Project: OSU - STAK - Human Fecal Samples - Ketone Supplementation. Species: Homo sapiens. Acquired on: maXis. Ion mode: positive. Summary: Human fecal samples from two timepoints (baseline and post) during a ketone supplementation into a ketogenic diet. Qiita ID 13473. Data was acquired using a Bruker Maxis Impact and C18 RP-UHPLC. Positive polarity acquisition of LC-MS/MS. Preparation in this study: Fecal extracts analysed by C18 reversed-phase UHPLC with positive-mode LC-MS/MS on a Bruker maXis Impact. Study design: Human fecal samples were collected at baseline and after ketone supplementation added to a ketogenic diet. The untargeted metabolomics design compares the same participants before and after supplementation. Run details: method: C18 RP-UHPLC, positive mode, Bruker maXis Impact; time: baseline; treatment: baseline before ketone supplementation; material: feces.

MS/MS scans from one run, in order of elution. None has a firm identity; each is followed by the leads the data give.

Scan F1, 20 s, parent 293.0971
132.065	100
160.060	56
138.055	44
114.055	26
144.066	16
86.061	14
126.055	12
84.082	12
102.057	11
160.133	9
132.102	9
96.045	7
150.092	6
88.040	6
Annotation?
Tentatively EDTA, O=C(O)CN(CCN(CC(=O)O)CC(=O)O)CC(=O)O (C10H16N2O8, [M+H]+). Class: Carboxylic acids and derivatives.
Possible structures for C10H16N2O8 [M+H]+ (probability): EDTA, O=C(O)CN(CCN(CC(=O)O)CC(=O)O)CC(=O)O (0.58) | not listed (0.42)

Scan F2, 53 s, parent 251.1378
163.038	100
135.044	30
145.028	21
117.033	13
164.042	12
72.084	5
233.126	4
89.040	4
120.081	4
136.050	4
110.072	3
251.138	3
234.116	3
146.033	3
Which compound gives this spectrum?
[M+H]+ of C13H18N2O3, probably Caffeoyl putrescin, NCCCCNC(=O)C=Cc1ccc(O)c(O)c1. Class: Cinnamic acids and derivatives.
Possible structures for C13H18N2O3 [M+H]+ (probability): Caffeoyl putrescin, NCCCCNC(=O)C=Cc1ccc(O)c(O)c1 (0.87) | not listed (0.13)

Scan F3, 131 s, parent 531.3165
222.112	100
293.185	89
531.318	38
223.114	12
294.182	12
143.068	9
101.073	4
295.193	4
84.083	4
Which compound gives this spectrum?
[M+H]+ of C28H42N4O6, probably Kukoamine A, O=C(CCc1ccc(O)c(O)c1)NCCCNCCCCNCCCNC(=O)CCc1ccc(O)c(O)c1. Class: Phenols.
Possible structures for C28H42N4O6 [M+H]+ (probability): Kukoamine A, O=C(CCc1ccc(O)c(O)c1)NCCCNCCCCNCCCNC(=O)CCc1ccc(O)c(O)c1 (0.82) | Kukoamine B, NCCCN(CCCCNCCCNC(=O)CCc1ccc(O)c(O)c1)C(=O)CCc1ccc(O)c(O)c1 (0.14) | not listed (0.04)

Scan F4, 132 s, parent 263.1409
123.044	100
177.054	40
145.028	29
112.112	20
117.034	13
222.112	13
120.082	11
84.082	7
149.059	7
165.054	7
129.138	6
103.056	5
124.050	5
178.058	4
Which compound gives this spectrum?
Small ions: 129.138 C7H17N2+, 123.044 C7H7O2+, 112.112 C7H14N+.

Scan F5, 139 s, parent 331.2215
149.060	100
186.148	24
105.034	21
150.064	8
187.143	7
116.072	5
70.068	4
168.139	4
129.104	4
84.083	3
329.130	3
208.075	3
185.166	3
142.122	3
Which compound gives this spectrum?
Tentative formulas, best first: C16H31N2O5+ (score 0.34, explains 58%).

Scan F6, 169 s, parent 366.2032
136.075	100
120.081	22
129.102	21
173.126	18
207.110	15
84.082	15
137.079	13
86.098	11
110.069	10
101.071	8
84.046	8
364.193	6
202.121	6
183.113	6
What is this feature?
Ion C18H28N3O5+, likely [M+H]+ of C18H27N3O5; structure open.
Possible structures for C18H27N3O5 [M+H]+ (probability): Ala-Tyr-Leu, CC(C)CC(NC(=O)C(Cc1ccc(O)cc1)NC(=O)C(C)N)C(=O)O (0.05) | Ala-Tyr-Ile, CCC(C)C(NC(=O)C(Cc1ccc(O)cc1)NC(=O)C(C)N)C(=O)O (0.04) | Tyr-Ala-Leu, CC(C)CC(NC(=O)C(C)NC(=O)C(N)Cc1ccc(O)cc1)C(=O)O (0.04) | not listed (0.87)

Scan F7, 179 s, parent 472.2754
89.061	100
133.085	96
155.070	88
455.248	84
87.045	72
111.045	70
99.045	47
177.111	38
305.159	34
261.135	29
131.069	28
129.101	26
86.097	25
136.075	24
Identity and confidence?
Small ions: 155.070 C8H11O3+, 136.075 C8H10NO+, 133.085 C6H13O3+. Commonly read as 136.075 (tyrosine immonium), 133.085 (polyethylene glycol unit), though other structures fit.

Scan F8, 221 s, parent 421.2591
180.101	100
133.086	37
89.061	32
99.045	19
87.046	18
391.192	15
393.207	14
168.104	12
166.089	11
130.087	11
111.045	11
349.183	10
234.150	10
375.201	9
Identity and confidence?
Small ions: 133.086 C6H13O3+. Commonly read as 133.086 (polyethylene glycol unit), though other structures fit.

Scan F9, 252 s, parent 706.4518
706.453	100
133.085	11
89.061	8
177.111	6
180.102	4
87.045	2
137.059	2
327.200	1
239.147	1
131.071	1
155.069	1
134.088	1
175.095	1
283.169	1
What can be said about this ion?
Not annotated.

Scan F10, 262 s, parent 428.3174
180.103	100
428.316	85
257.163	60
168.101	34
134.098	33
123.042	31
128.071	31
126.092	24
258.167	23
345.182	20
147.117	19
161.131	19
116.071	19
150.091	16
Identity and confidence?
Small ions: 150.091 C9H12NO+, 147.117 C11H15+, 116.071 C5H10NO2+.

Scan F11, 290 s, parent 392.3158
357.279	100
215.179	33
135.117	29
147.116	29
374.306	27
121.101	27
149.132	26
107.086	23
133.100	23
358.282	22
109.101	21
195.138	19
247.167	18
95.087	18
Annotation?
[M+H]+ of C24H41NO3; a weak lead is CC(CCC(=O)O)C1CCC2C3C(O)CC4CC(N)CCC4(C)C3CCC12C or something close to it. Class: Steroids and steroid derivatives.
Possible structures for C24H41NO3 [M+H]+ (probability): CC(CCC(=O)O)C1CCC2C3C(O)CC4CC(N)CCC4(C)C3CCC12C (0.11) | CC(CCC(=O)O)C1CCC2C3CCC4CC(N)CCC4(C)C3CC(O)C12C (0.08) | not listed (0.81)

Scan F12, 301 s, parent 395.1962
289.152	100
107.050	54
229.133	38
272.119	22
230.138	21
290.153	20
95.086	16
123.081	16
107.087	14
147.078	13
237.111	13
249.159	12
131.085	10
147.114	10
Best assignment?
Ion C23H27N2O4+, likely [M+H]+ of C23H26N2O4; structure open.

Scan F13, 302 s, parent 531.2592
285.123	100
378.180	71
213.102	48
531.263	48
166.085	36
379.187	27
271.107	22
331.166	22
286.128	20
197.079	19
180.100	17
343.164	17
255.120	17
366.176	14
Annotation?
Unassigned.

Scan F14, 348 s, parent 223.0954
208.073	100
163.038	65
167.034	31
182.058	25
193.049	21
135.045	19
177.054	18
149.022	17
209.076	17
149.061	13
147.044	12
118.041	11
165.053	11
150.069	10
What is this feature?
Ion formula C12H15O4+; adduct and structure open.

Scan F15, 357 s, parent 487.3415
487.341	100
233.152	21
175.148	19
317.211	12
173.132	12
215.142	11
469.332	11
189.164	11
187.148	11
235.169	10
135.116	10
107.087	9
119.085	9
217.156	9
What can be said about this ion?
Ion C30H47O5+, likely [M+H]+ of C30H46O5; structure open. Class: Prenol lipids.

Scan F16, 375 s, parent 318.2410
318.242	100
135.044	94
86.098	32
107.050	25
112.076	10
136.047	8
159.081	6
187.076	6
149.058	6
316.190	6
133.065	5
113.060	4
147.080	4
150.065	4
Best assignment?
Ion C20H32NO2+, likely [M+H]+ of C20H31NO2; structure open.
